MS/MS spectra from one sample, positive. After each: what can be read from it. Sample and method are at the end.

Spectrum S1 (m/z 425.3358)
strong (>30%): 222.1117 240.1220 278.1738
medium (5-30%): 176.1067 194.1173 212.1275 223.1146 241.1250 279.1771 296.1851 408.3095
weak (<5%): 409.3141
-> Best ion formula, uncertain: C29H45O2+. This scan alone may not settle the call. Some main peaks are unassigned, so the spectrum may be mixed. Elutes at 569 s.

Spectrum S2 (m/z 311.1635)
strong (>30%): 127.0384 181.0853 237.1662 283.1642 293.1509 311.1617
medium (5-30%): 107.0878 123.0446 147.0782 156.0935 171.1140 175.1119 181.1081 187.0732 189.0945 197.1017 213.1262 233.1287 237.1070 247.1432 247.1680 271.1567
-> Best ion formula, uncertain: C20H23O3+. Elutes at 578 s.

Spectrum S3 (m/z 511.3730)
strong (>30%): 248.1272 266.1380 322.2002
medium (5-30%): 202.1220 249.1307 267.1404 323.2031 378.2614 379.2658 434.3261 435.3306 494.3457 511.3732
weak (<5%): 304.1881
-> Best ion formula, uncertain: C28H51N2O6+. Estimated probability 0.68. Elutes at 585 s.
Peak formulas, by exact mass: 202.1220 C13H16NO+; 248.1272 C14H18NO3+; 266.1380 C14H20NO4+; 322.2002 C18H28NO4+; 378.2614 C22H36NO4+; 434.3261 C26H44NO4+; 494.3457 C28H48NO6+; 511.3732 C28H51N2O6+ precursor

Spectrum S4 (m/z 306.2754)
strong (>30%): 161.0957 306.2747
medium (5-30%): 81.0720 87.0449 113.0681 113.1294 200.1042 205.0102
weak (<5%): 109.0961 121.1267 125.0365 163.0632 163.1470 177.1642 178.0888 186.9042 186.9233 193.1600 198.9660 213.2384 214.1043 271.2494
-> By mass alone: 87.0449 C4H7O2+. Elutes at 562 s.

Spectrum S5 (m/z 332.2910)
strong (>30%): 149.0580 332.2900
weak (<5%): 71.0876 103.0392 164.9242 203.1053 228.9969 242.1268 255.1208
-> Ion formula C20H39NNaO+; adduct and structure open. This ion alone may not settle the call. Elutes at 588 s.

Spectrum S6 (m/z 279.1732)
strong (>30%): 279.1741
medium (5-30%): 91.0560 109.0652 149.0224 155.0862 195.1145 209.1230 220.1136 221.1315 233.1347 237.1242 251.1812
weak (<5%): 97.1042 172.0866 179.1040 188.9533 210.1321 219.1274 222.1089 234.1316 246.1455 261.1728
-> Neutral losses: C3H6 to 237.1242. Elutes at 551 s.

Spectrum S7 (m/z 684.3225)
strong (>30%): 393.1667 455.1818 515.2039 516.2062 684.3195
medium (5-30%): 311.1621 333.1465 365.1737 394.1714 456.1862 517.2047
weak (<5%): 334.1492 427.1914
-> Formula candidates: C33H50NO14+ 0.18. Elutes at 576 s.

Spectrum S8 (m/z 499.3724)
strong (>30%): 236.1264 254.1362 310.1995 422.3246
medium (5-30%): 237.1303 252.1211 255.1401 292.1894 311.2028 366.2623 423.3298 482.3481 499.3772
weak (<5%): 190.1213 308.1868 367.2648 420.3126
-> Best ion formula, uncertain: C30H52NaO4+. This ion alone may not settle the call. Some main peaks are unassigned, so the spectrum may be mixed. Elutes at 554 s.

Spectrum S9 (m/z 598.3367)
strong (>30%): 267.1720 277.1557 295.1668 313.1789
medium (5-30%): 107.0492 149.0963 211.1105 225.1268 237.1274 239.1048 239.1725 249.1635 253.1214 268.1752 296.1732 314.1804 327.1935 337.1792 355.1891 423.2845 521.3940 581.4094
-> Best ion formula, uncertain: C34H48NO8+. Estimated probability 0.59. Elutes at 560 s.
Peak formulas, by exact mass: 107.0492 C7H7O+; 149.0963 C10H13O+; 211.1105 C15H15O+; 225.1268 C16H17O+; 237.1274 C17H17O+; 239.1048 C16H15O2+; 249.1635 C19H21+; 253.1214 C17H17O2+; 267.1720 C19H23O+; 277.1557 C20H21O+; 295.1668 C20H23O2+; 296.1732 C12H26NO7+; 313.1789 C20H25O3+; 327.1935 C21H27O3+; 337.1792 C22H25O3+; 355.1891 C22H27O4+; 423.2845 C28H39O3+

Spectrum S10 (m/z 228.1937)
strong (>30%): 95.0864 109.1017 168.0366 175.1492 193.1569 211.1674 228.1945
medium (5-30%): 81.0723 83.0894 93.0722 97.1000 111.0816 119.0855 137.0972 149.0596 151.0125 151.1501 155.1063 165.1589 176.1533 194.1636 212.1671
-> Ion C13H26NO2+, likely [M+NH4]+ of C13H22O2; structure open. Estimated probability 0.82. Elutes at 566 s.
Peak formulas, by exact mass: 95.0864 C7H11+; 97.1000 C7H13+; 109.1017 C8H13+; 111.0816 C7H11O+; 119.0855 C9H11+; 155.1063 C9H15O2+; 175.1492 C13H19+; 193.1569 C13H21O+; 211.1674 C13H23O2+; 228.1945 C13H26NO2+ precursor

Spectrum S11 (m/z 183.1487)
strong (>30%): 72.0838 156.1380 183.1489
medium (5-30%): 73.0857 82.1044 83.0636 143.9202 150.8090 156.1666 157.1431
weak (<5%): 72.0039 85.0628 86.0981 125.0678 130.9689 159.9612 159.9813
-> Ion C10H19N2O+, likely [M+H]+ of C10H18N2O; structure open. This scan alone may not settle the call. Estimated probability 0.90. Elutes at 563 s.
Peak formulas, by exact mass: 85.0628 C5H9O+; 86.0981 C5H12N+; 156.1380 C9H18NO+; 183.1489 C10H19N2O+ precursor

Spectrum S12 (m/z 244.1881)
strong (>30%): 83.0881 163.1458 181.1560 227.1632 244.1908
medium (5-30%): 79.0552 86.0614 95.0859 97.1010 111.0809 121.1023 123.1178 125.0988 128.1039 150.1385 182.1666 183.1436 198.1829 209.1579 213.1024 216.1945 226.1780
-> Ion formula C13H26NO3+; adduct and structure open. This scan alone may not settle the call. Elutes at 566 s.

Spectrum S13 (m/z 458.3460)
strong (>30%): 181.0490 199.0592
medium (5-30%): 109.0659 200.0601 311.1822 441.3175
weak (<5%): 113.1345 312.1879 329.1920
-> Neutral losses: NH3 to 441.3175. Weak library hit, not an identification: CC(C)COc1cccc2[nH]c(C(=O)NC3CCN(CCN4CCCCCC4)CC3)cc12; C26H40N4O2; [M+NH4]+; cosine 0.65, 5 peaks. Elutes at 560 s.

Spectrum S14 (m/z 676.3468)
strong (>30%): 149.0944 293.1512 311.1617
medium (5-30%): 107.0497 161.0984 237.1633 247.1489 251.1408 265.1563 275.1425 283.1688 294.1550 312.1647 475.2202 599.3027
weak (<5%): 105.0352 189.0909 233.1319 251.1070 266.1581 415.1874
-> Ion C39H50NO9+, likely [M+NH4]+ of C39H46O9; structure open. This scan alone may not settle the call. Estimated probability 0.92. Elutes at 544 s.
Peak formulas, by exact mass: 107.0497 C7H7O+; 149.0944 C10H13O+; 189.0909 C12H13O2+; 233.1319 C18H17+; 237.1633 C18H21+; 247.1489 C19H19+; 251.1070 C17H15O2+; 251.1408 C18H19O+; 265.1563 C19H21O+; 275.1425 C20H19O+; 283.1688 C19H23O2+; 293.1512 C20H21O2+; 311.1617 C20H23O3+; 415.1874 C27H27O4+; 599.3027 C37H43O7+

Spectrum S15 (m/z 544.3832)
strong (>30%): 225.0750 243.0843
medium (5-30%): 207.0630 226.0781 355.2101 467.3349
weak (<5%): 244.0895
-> Ion C29H54NO8+, likely [M+NH4]+ of C29H50O8; structure open. Class: Carboxylic acids and derivatives. Estimated probability 0.73. Elutes at 567 s.
Peak formulas, by exact mass: 207.0630 C11H11O4+; 225.0750 C11H13O5+; 243.0843 C11H15O6+; 355.2101 C19H31O6+; 467.3349 C27H47O6+

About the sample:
Organism or sample type: Euphorbia segetalis
Instrument: Maxis II q-TOF
Preparation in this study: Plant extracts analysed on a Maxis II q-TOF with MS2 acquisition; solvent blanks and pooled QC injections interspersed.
Material: stem
Project: Various plant parts
Tags: Euphorbia, LC-MS
Repository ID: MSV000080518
